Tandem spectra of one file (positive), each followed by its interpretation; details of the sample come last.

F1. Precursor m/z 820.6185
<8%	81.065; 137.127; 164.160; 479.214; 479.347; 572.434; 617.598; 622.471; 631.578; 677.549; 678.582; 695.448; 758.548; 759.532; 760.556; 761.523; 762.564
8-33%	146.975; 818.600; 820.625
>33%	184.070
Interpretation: Composition C48H87NO7P+; not identified further. A better scan would help confirm this. Observed at 10.4 min.

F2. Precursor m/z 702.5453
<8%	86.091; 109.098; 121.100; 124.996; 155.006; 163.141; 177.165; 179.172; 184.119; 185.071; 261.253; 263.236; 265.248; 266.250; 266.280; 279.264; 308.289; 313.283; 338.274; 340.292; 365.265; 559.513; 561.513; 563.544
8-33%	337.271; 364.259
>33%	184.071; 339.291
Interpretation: Composition C39H77NO7P+; not identified further. A better scan would help confirm this. Observed at 10.4 min.

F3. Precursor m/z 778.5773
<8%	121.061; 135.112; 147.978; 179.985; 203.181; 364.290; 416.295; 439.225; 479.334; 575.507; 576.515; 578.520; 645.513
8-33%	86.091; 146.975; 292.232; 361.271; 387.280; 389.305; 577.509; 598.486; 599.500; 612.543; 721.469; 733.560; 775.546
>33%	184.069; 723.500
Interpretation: Tentative composition C45H81NO7P+. A better scan would help confirm this. Much of the strong signal is not assigned to this ion. Observed at 10.5 min.

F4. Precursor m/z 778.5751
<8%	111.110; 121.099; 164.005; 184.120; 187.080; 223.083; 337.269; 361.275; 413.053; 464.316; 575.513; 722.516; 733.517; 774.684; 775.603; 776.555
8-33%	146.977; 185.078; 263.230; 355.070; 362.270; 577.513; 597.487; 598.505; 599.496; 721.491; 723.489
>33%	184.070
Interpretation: Tentative composition C45H81NO7P+. Observed at 10.5 min.

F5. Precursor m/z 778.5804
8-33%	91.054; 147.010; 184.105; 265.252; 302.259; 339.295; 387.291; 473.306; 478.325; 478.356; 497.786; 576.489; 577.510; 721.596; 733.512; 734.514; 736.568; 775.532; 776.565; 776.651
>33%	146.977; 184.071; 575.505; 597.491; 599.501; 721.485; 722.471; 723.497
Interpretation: Tentative composition C45H81NO7P+. A better scan would help confirm this. Observed at 10.7 min.

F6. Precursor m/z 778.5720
<8%	363.291; 734.521
8-33%	87.043 [C4H7O2+]; 164.988; 171.113; 185.074; 186.074; 285.014 [C11H10O7P+]; 355.066; 361.274 [C23H37O3+]; 387.280; 445.127; 504.351; 520.237; 575.495; 576.514; 577.519 [C37H69O4+]; 598.482; 611.536; 774.622; 776.553
>33%	146.978; 184.071; 597.483; 599.498; 721.484; 722.476; 723.493
Interpretation: Tentative composition C45H81NO7P+. A better scan would help confirm this. Estimated probability 0.80. Observed at 10.7 min.

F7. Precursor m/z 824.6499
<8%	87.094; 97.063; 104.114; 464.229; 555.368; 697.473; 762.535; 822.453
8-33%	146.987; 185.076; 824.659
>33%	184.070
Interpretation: Tentative composition C48H91NO7P+. A better scan would help confirm this. Observed at 10.7 min.

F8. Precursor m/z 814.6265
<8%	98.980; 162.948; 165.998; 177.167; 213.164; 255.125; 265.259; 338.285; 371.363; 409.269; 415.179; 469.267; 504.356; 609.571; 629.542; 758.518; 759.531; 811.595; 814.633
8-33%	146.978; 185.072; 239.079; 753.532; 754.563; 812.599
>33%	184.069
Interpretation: Tentative composition C46H89NO8P+. Observed at 10.8 min.

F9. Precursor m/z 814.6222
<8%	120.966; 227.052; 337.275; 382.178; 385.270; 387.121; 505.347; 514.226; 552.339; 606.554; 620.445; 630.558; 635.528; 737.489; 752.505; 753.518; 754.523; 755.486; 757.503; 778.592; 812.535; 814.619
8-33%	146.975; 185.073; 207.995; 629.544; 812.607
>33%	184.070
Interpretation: Composition C46H89NO8P+; not identified further. A better scan would help confirm this. Observed at 10.9 min.

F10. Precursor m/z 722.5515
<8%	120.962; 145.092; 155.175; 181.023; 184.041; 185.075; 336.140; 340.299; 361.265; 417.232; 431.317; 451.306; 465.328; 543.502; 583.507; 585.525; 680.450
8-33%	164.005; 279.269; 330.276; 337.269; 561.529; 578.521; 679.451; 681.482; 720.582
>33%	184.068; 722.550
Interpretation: Tentative composition C42H76NO8+. A better scan would help confirm this. Much of the strong signal is not assigned to this ion. Observed at 10.9 min.

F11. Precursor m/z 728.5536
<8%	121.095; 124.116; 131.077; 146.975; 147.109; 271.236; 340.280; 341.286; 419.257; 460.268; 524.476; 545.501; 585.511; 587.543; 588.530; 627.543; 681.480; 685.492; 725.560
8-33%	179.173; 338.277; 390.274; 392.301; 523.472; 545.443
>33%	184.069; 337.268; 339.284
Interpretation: Tentative composition C41H79NO7P+. A better scan would help confirm this. Observed at 10.9 min.

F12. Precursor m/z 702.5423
<8%	81.064; 109.096; 111.075; 124.998 [C2H6O4P+]; 125.129; 148.112 [C10H14N+]; 151.143; 179.001; 179.177 [C13H23+]; 264.265 [C18H34N+]; 307.286; 313.268; 313.300; 314.274; 391.286
8-33%	135.114; 262.256; 265.276; 266.289; 279.263; 340.287; 341.291; 364.262; 365.268 [C22H37O4+]; 562.528 [C33H73NO3P+]
>33%	184.070; 337.274 [C21H37O3+]; 339.288 [C21H39O3+]
Interpretation: Composition C39H77NO7P+; not identified further. Class: Glycerophospholipids. Estimated probability 0.96. Observed at 11.0 min.

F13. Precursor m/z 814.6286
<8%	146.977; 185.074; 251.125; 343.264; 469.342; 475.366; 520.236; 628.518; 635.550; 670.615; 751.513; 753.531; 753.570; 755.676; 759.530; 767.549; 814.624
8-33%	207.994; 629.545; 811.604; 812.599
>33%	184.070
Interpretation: Tentative composition C46H89NO8P+. Observed at 11.0 min.

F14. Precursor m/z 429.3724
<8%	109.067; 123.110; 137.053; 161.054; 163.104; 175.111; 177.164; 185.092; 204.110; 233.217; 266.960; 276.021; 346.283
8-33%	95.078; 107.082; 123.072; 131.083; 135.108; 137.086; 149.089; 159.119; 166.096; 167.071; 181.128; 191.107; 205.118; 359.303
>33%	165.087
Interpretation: Tentative composition C29H49O2+. Much of the strong signal is not assigned to this ion. Observed at 11.0 min.

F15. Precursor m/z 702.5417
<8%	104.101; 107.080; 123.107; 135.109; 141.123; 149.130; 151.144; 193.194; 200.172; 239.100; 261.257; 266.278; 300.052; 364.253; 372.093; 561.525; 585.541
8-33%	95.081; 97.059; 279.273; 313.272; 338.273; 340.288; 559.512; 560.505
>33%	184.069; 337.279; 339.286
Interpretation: Composition C39H77NO7P+; not identified further. A better scan would help confirm this. Observed at 11.1 min.

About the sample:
Species: Homo sapiens
MS platform: maXis
Preparation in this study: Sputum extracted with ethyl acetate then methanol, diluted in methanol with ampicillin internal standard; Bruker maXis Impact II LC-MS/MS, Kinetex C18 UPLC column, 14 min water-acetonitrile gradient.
Sample metadata: material: sputum; method: Bruker maXis Impact II, C18 reversed-phase LC-MS/MS; clinical group: cystic fibrosis; extract: ethyl acetate and methanol
Study: Longitudinal CF Sputum Samples
